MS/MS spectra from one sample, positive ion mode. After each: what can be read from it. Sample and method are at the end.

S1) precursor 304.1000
184.0582	999	C6H11NNaO4+
135.0029	926
143.0316	500	C4H8NaO4+
304.1005	453	C10H19NNaO8+ precursor
186.9119	234
140.0320	121	C4H7NNaO3+
164.9209	120
260.1102	115	C9H19NNaO6+
244.8705	112
204.9227	103
246.8679	101
80.9486	73
164.0296	72
134.0189	54
260.0740	36
142.0482	34
Annotation: Best ion formula, uncertain: C10H19NNaO8+. This ion alone may not settle the call. Eluted at 19 s.

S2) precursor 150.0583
120.0034	999
104.0532	976	C4H10NS+
56.0503	843	C3H6N+
62.9825	684
133.0319	652	C5H9O2S+
61.0114	357	C2H5S+
102.0554	293	C4H8NO2+
150.0575	133	C5H12NO2S+ precursor
87.0269	116	C4H7S+
132.1018	76
74.0607	63	C3H8NO+
122.0073	62
90.9035	55
74.0243	38
84.0449	38
76.0022	37
88.0763	31
94.0655	30
Annotation: Likely Methionine, CSCCC(N)C(=O)O (C5H11NO2S, [M+H]+). Likely class: Carboxylic acids and derivatives. Eluted at 19 s.
Candidates for C5H11NO2S [M+H]+, with the chance of each: Methionine, CSCCC(N)C(=O)O 0.88 | other 0.12

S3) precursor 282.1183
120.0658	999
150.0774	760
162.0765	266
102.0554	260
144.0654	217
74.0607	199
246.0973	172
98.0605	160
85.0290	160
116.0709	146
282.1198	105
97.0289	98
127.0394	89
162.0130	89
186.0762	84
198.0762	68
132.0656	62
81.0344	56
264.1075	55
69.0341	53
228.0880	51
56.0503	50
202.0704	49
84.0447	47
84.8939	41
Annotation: Precursor loses 2 H2O to 246.0973, C5H8O4 to 150.0774, C6H10O5 to 120.0658, C6H12O6 to 102.0554. Low-mass fragments fit 162.0765 C6H12NO4+, 150.0774 C6H8N5+, 144.0654 C6H10NO3+, 132.0656 C5H10NO3+, 120.0658 C4H10NO3+, 116.0709 C5H10NO2+, 102.0554 C4H8NO2+, 98.0605 C5H8NO+, 97.0289 C5H5O2+, 85.0290 C4H5O2+. Eluted at 24 s.

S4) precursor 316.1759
128.0708	999	C6H10NO2+
316.1753	159	C15H26NO6+ precursor
100.0762	127	C5H10NO+
244.8746	77
122.1593	71
256.0434	70
54.0281	53
Annotation: The ion is C15H26NO6+. A better scan would help confirm this. Eluted at 152 s.

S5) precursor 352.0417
115.0325	999	C4H7N2S+
141.0116	283	C5H5N2OS+
130.5636	69
100.6534	67
119.6713	59
85.4970	57
95.1038	56
87.4813	54
66.3372	52
62.2952	49
Annotation: Tentatively Meloxicam, Cc1cnc(NC(=O)C2=C(O)c3ccccc3S(=O)(=O)N2C)s1 (C14H13N3O4S2, [M+H]+). Likely class: Benzothiazines. Eluted at 293 s.
Candidates for C14H13N3O4S2 [M+H]+, with the chance of each: Meloxicam, Cc1cnc(NC(=O)C2=C(O)c3ccccc3S(=O)(=O)N2C)s1 0.75 | other 0.25

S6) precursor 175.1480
175.1480	999	C13H19+ precursor
151.9378	448
119.0858	425	C9H11+
133.1015	291	C10H13+
93.0701	254	C7H9+
95.0861	199	C7H11+
107.0857	175	C8H11+
81.0704	175	C6H9+
147.1170	175	C11H15+
92.9008	165
105.0700	149	C8H9+
133.9274	123
91.0547	94	C7H7+
79.0548	77	C6H7+
108.0909	56
71.8936	48
102.0156	44
60.0563	41
Annotation: The ion is C13H19+. Eluted at 309 s.

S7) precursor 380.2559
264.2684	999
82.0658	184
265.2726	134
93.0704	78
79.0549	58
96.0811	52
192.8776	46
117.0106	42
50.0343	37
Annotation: Likely the lipid SPBP 18:1;O2 (C18H38NO5P, [M+H]+). Eluted at 336 s.

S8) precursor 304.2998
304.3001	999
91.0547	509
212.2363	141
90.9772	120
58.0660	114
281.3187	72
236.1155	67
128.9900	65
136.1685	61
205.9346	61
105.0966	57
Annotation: The ion is C21H38N+. A better scan would help confirm this. Eluted at 371 s.

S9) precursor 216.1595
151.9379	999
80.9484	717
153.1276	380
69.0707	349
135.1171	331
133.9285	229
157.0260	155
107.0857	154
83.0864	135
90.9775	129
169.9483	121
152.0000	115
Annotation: Best ion formula, uncertain: C11H22NO3+. A better scan would help confirm this. Some main peaks are unassigned, so the spectrum may be mixed. Eluted at 423 s.

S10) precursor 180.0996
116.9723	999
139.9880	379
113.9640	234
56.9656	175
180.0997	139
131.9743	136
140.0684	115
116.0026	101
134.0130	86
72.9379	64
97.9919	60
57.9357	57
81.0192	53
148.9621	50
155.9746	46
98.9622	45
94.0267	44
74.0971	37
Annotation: Best ion formula, uncertain: C8H15NNaO2+. This ion alone may not settle the call. Some main peaks are unassigned, so the spectrum may be mixed. Eluted at 424 s.

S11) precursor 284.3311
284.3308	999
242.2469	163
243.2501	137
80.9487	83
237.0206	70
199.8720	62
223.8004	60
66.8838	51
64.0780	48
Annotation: Best ion formula, uncertain: C19H42N+. Eluted at 434 s.

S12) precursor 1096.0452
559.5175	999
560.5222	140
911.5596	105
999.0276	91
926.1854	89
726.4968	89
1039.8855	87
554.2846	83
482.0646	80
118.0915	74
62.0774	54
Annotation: Best ion formula, uncertain: C68H136N4NaO4+. This ion alone may not settle the call. Some main peaks are unassigned, so the spectrum may be mixed. Eluted at 690 s.

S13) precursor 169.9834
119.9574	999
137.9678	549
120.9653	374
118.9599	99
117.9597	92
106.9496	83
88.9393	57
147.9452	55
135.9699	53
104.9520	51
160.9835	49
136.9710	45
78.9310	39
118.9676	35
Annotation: Reads as inorganic or metal-containing ion. Eluted at 715 s.

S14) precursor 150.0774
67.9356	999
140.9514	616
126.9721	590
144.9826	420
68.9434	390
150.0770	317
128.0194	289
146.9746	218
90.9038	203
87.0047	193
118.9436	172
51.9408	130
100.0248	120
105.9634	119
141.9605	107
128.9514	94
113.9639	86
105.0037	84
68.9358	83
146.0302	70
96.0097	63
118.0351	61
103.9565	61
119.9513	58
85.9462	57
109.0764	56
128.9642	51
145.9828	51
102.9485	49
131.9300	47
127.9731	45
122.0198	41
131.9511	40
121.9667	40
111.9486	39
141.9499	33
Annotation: Reads as inorganic or metal-containing ion. Eluted at 719 s.

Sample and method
Organism or sample type: Rattus norvegicus
Instrument: Q Exactive
Preparation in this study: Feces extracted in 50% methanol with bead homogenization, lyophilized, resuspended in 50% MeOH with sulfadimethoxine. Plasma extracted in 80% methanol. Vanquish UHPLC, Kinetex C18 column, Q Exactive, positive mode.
Sleep: sleep deprivation
Time: time point 4
Material: blood plasma
Method: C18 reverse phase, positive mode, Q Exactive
Strain: Sprague Dawley
Latitude and longitude as deposited: 42.06 N, 87.67 W
Extract: methanol-water methanol-water (4:1)
Treatment: prebiotic diet (GOS and polydextrose)
Dataset: ONR Primary - Stool and Plasma
